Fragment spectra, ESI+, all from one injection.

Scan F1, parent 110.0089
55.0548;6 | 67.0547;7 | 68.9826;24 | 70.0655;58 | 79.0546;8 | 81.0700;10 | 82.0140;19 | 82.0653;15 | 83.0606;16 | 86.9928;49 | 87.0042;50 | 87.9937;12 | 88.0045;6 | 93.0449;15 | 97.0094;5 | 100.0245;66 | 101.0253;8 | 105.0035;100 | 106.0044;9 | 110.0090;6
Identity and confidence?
Probably not a sample metabolite as such: magnesium adduct ion, MgC3H4NO2+. Retention time: 3.9 min.

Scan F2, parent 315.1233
64.9779;7 | 86.0966;3 | 90.9770;5 | 94.8798;2 | 105.0337;15 (C7H5O+) | 126.1284;4 | 149.0600;100 (C9H9O2+ (C9H10O3 lost)) | 150.0633;10 | 178.9587;3
What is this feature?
[M+H]+ of C18H18O5; best candidate, uncertain: Diethylene glycol dibenzoate, O=C(OCCOCCOC(=O)c1ccccc1)c1ccccc1. This scan alone may not settle the call. Retention time: 3.9 min.
Possible structures for C18H18O5 [M+H]+ (probability): Diethylene glycol dibenzoate, O=C(OCCOCCOC(=O)c1ccccc1)c1ccccc1 (0.58); not listed (0.42)

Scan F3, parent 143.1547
55.0548;2 | 58.0657;2 | 62.9295;4 | 70.0655;2 | 72.0812;30 (C4H10N+ (C4H9N lost)) | 79.0182;4 | 84.9599;78 | 85.0762;11 (C4H9N2+ (C4H10 lost)) | 86.0966;3 | 98.0602;5 | 98.0966;5 (C6H12N+ (C2H7N lost)) | 100.1122;99 (C6H14N+ (C2H5N lost)) | 101.0710;3 | 101.1156;6 | 102.9704;10 | 103.9557;10 | 113.1075;5 (C6H13N2+ (C2H6 lost)) | 114.1154;100 | 115.1187;6 | 120.9813;2 | 121.9665;36 | 143.1547;16 (precursor)
What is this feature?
C8H19N2+; most likely C8H18N2 as [M+H]+. No structure assigned. Retention time: 3.9 min.

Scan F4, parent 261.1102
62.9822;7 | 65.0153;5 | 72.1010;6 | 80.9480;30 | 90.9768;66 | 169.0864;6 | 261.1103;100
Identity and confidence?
The ion is C13H18NaO4+. Another ion of the same compound would help confirm this. Retention time: 3.9 min.

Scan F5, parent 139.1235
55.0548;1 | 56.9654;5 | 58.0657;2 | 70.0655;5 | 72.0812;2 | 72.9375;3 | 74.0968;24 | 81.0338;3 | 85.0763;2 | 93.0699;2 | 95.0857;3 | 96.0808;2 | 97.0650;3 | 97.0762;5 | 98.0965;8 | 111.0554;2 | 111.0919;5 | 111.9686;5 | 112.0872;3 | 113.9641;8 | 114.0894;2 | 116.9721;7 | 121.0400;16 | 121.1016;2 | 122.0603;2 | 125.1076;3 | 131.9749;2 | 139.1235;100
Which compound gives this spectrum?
Tentative composition C8H15N2+. This spectrum alone may not be enough to confirm it. Retention time: 4.0 min.

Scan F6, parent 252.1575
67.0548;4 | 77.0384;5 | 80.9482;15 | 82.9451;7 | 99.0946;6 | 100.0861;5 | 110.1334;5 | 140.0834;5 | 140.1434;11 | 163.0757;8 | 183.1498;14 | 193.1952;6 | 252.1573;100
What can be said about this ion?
The ion is C12H23NNaO3+. Another ion of the same compound would help confirm this. Retention time: 4.0 min.

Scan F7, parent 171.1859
72.0812;13 (C4H10N+ (C6H13N lost)) | 86.0966;8 (C5H12N+ (C5H11N lost)) | 88.9527;6 | 89.0712;2 | 100.1122;100 (C6H14N+ (C4H9N lost)) | 101.1157;7 | 113.1076;18 (C6H13N2+ (C4H10 lost)) | 128.1438;5 (C8H18N+ (C2H5N lost)) | 141.1387;2 | 142.1469;78 | 143.1502;7 | 171.1858;17 (precursor)
Identity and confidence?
C10H23N2+; most likely C10H22N2 as [M+H]+. No structure assigned. Retention time: 4.0 min.
Possible structures for C10H22N2 [M+H]+ (probability): N,N,N',N'-tetraethylethene-1,2-diamine, CCN(C=CN(CC)CC)CC (0.17); not listed (0.83)

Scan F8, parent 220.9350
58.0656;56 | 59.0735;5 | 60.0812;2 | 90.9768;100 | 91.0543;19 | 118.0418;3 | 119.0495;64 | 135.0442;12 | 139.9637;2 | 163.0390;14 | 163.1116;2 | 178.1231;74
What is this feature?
Likely inorganic or metal-containing ion. This scan alone may not settle the call. Retention time: 4.0 min.

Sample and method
Species: Homo sapiens
Acquired on: Q Exactive
Material: serum
Dataset: U19 T1000 Serum Untargeted Metabolomics
Keywords: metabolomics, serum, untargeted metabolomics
